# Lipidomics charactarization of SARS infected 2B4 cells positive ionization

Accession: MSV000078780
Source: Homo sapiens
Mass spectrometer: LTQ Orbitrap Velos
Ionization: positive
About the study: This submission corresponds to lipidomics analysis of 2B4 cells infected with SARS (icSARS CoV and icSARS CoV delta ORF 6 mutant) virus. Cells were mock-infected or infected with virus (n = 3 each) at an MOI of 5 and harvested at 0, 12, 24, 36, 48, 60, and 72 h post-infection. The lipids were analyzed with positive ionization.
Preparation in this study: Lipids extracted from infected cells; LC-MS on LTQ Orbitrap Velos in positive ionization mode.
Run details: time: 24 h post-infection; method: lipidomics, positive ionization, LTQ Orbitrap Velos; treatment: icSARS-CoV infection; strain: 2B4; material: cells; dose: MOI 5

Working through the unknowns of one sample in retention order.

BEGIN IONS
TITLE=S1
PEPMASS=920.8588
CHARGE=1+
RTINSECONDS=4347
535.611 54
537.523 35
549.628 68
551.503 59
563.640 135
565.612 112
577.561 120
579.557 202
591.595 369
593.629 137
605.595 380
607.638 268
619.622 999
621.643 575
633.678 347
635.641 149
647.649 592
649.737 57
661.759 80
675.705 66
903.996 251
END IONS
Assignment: Ion formula probably C58H114NO6+.

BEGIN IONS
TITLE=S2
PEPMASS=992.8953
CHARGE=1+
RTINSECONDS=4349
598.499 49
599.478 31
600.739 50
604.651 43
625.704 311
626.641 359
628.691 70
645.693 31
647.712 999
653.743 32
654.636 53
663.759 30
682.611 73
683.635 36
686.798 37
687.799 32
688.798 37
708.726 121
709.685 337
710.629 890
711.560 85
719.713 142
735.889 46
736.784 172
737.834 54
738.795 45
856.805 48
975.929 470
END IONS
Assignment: Ion formula probably C65H118NO5+. Another ion of the same compound would help confirm this.

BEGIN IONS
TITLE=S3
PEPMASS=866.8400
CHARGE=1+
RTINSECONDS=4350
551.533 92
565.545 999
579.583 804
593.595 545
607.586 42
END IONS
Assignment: Ion formula probably C55H110NO5+. What was isolated is the M+2 isotope of that ion.
